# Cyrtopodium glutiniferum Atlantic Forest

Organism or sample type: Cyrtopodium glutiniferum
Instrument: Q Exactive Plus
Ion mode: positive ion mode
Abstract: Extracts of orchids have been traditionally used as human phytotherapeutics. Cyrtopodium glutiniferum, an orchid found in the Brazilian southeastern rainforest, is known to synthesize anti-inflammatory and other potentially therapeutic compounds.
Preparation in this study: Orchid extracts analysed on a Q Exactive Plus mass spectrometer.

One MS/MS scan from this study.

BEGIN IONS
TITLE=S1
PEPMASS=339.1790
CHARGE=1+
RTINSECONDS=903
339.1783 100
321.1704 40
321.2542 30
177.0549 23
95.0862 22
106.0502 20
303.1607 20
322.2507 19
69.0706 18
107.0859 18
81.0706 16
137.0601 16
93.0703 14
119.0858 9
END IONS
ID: Neutral losses: H2O to 321.1704. Fragments with one fitting formula: 119.0858 C9H11+, 107.0859 C8H11+, 106.0502 C3H8NO3+, 95.0862 C7H11+, 93.0703 C7H9+, 81.0706 C6H9+, 69.0706 C5H9+. No confident formula. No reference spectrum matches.
